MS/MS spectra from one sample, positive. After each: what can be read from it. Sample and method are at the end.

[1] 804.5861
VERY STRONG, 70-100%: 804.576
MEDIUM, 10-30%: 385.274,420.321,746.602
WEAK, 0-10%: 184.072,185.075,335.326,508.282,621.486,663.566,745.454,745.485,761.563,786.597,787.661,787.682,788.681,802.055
No confident formula. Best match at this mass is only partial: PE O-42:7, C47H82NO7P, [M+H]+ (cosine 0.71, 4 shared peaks). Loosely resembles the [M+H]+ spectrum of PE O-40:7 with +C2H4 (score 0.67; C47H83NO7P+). Retention 7.8 min.

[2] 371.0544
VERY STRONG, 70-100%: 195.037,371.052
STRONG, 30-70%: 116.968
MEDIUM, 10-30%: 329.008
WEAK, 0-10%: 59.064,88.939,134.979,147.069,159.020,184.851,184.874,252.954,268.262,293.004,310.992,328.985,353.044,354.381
Likely metal adduct ion. (p = 0.78). Retention 7.5 min.

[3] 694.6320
VERY STRONG, 70-100%: 579.532 [C37H71O4+],694.630 [C43H84NO5+ (precursor)]
STRONG, 30-70%: 100.113 [C6H14N+]
WEAK, 0-10%: 83.087,253.253,321.211,322.213,407.254,634.479
Best ion formula, uncertain: C43H84NO5+. (p = 0.70). Retention 8.1 min.

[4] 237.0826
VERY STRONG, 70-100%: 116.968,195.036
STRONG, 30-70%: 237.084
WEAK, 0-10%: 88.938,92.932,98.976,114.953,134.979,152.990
Likely calcium adduct ion: CaC8H21O3S+. (p = 0.93). Retention 8.0 min.

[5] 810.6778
VERY STRONG, 70-100%: 792.667 [C48H90NO7+]
STRONG, 30-70%: 630.613 [C46H78+•]
MEDIUM, 10-30%: 184.072 [C9H12O4+•],262.252 [C18H32N+],264.267 [C18H34N+],612.606
WEAK, 0-10%: 280.264,282.280,600.596,614.624,616.560,627.584,648.629 [C42H82NO3+],751.570
Tentatively the lipid HexCer 42:2;O2 (C48H91NO8, [M+H]+). (p = 0.55). Retention 8.0 min.

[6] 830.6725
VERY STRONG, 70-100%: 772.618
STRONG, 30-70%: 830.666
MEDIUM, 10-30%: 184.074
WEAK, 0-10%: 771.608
Best ion formula, uncertain: C47H94N2O7P+. The selected precursor is its M+1 isotope peak. (p = 0.54). Retention 7.3 min.

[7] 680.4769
VERY STRONG, 70-100%: 663.452 [C42H64O4P+]
STRONG, 30-70%: 607.388 [C38H56O4P+]
MEDIUM, 10-30%: 495.264 [C30H40O4P+],551.325 [C34H48O4P+]
WEAK, 0-10%: 439.202 [C26H32O4P+],680.480 [C42H67NO4P+ (precursor)]
[M+NH4]+ of C42H63O4P; probably Tris(2,4-di-tert-butylphenyl)phosphate, CC(C)(C)c1ccc(OP(=O)(Oc2ccc(C(C)(C)C)cc2C(C)(C)C)Oc2ccc(C(C)(C)C)cc2C(C)(C)C)c(C(C)(C)C)c1 or a near isomer. (p = 0.78). Retention 7.8 min.
Possible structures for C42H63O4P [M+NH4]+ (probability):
  0.41 Tris(2,4-di-tert-butylphenyl)phosphate, CC(C)(C)c1ccc(OP(=O)(Oc2ccc(C(C)(C)C)cc2C(C)(C)C)Oc2ccc(C(C)(C)C)cc2C(C)(C)C)c(C(C)(C)C)c1
  0.04 tris(3,5-ditert-butylphenyl) phosphate, CC(C)(C)c1cc(OP(=O)(Oc2cc(C(C)(C)C)cc(C(C)(C)C)c2)Oc2cc(C(C)(C)C)cc(C(C)(C)C)c2)cc(C(C)(C)C)c1
  0.55 other

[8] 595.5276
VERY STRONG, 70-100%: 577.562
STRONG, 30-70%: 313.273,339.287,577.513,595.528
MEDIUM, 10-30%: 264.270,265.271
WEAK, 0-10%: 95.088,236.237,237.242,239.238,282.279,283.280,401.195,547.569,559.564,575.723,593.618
The ion is C37H71O5+. Retention 8.1 min.

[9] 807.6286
VERY STRONG, 70-100%: 807.630 [C45H89N2NaO6P+ (precursor)]
MEDIUM, 10-30%: 624.566,748.557 [C42H80NNaO6P+]
WEAK, 0-10%: 184.075,579.530,720.559,805.030
Likely the lipid SM 40:2;O2 (C45H89N2O6P, [M+Na]+). This scan alone may not settle the call. (p = 0.85). Retention 7.3 min.

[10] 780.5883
VERY STRONG, 70-100%: 780.585 [C45H83NO7P+ (precursor)]
STRONG, 30-70%: 389.306 [C25H41O3+]
MEDIUM, 10-30%: 392.291 [C20H43NO4P+],639.572 [C43H75O3+]
WEAK, 0-10%: 184.074,307.304,313.250,388.053,391.045,466.325,512.315 [C27H47NO6P+],597.501,621.540,721.453,721.495,762.578
Tentatively the lipid PE O-40:5 (C45H82NO7P, [M+H]+). (p = 0.52). Retention 7.8 min.

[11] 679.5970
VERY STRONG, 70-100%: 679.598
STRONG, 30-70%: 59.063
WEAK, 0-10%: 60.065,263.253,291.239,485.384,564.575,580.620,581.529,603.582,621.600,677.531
Best ion formula, uncertain: C41H79N2O5+. Another ion of the same compound would help confirm this. Retention 8.2 min.

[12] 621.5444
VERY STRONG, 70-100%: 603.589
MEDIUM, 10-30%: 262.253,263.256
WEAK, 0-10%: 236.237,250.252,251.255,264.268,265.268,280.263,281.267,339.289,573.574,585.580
Best ion formula, uncertain: C39H73O5+. Some main peaks are unassigned, so the spectrum may be mixed. Retention 8.1 min.

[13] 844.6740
VERY STRONG, 70-100%: 786.633 [C45H89NO7P+]
MEDIUM, 10-30%: 184.073 [C5H15NO4P+]
WEAK, 0-10%: 185.076,661.555,785.536,785.644
Likely formula C48H94NO8P ([M+H]+, ion C48H95NO8P+). (p = 0.81). Retention 7.3 min.

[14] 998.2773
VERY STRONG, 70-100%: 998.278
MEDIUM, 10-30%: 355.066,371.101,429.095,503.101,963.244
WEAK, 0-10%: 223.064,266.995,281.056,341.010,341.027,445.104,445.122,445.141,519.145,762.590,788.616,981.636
Likely siloxane background ion. (p = 0.95). Retention 7.3 min.

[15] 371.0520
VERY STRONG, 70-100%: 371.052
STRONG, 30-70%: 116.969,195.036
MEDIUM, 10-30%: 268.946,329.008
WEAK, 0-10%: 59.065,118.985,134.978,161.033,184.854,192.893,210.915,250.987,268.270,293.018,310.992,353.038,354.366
Likely metal adduct ion. (p = 0.78). Retention 7.9 min.

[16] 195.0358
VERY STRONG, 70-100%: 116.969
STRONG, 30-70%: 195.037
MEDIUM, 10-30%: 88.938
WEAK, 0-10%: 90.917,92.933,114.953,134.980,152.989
Likely inorganic or metal-containing ion. (p = 0.80). Retention 7.6 min.

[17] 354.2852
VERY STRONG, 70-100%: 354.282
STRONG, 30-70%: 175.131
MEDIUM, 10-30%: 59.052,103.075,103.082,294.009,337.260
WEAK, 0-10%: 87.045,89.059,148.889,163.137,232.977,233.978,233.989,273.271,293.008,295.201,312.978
Mass differences fit NH3 to 337.260. Fragments with one fitting formula: 89.059 C4H9O2+, 87.045 C4H7O2+. No confident formula. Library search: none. Retention 7.7 min.

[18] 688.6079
VERY STRONG, 70-100%: 653.568 [C40H77O6+]
STRONG, 30-70%: 688.603 [C40H82NO7+ (precursor)]
MEDIUM, 10-30%: 313.273 [C19H37O3+],341.305 [C21H41O3+],387.310 [C22H43O5+],415.340 [C24H47O5+],579.535 [C37H71O4+],671.575
WEAK, 0-10%: 131.070,239.238,267.268,339.287,389.304,671.615,686.398
Likely formula C40H78O7 ([M+NH4]+, ion C40H82NO7+). (p = 0.75). Retention 8.1 min.
Possible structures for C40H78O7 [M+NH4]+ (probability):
  0.11 CCCCCCCCCCCCCCCCCC(=O)OCC(COC(=O)CCCCCCCCCCCCCCC)OCC(O)CO
  0.03 CCCCCCCCCCCCCCCCCC(=O)OCC(CO)OC(CO)COC(=O)CCCCCCCCCCCCCCC
  0.86 other

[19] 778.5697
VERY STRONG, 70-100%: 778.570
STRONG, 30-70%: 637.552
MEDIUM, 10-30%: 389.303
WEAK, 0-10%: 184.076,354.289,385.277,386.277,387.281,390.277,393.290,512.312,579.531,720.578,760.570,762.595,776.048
The ion is C45H81NO7P+. This scan alone may not settle the call. Retention 7.3 min.

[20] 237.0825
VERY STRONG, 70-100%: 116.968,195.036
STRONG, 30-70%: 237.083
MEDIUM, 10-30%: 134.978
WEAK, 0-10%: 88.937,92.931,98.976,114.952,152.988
Likely calcium adduct ion: CaC8H21O3S+. (p = 0.93). Retention 7.6 min.

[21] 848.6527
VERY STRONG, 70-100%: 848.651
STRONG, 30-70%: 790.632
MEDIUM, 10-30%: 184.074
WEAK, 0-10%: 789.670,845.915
Best ion formula, uncertain: C50H91NO7P+. This scan alone may not settle the call. Retention 7.8 min.

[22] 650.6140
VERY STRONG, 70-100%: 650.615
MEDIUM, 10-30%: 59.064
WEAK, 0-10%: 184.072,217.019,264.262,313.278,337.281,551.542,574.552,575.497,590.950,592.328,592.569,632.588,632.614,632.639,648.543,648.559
Likely inorganic or metal-containing ion. This scan alone may not settle the call. (p = 0.78). Retention 7.7 min.

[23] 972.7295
VERY STRONG, 70-100%: 630.614,954.721 [C54H100NO12+],972.731 [C54H102NO13+ (precursor)]
MEDIUM, 10-30%: 264.270 [C18H34N+],612.607 [C42H78NO+],648.619,912.652 [C51H92O13+•]
WEAK, 0-10%: 282.274,600.615,648.651,792.643,792.675,810.682,814.690,912.572,951.671,954.831,955.530
Tentatively the lipid Hex2Cer 42:2;O2 (C54H101NO13, [M+H]+). (p = 0.57). Retention 7.7 min.

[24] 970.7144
VERY STRONG, 70-100%: 628.603 [C42H78NO2+],952.704 [C54H98NO12+],970.716 [C54H100NO13+ (precursor)]
MEDIUM, 10-30%: 610.582 [C38H76NO4+],646.609
WEAK, 0-10%: 262.252 [C18H32N+],264.270 [C18H34N+],598.588,598.609,610.603,776.595,776.620,788.605,790.655 [C48H88NO7+],796.620,910.569,910.603,910.636
Tentatively the lipid Hex2Cer 42:3;O2 (C54H99NO13, [M+H]+). (p = 0.57). Retention 7.3 min.

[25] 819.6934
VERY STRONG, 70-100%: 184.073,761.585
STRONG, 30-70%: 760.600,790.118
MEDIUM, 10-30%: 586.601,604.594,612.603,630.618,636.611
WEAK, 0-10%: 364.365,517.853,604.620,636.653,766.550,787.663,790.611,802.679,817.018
Best ion formula, uncertain: C46H96N2O7P+. Retention 7.8 min.

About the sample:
Organism or sample type: Homo sapiens
Material: fasted plasma
Method: positive mode QTOF
Clinical group: healthy control
Dataset: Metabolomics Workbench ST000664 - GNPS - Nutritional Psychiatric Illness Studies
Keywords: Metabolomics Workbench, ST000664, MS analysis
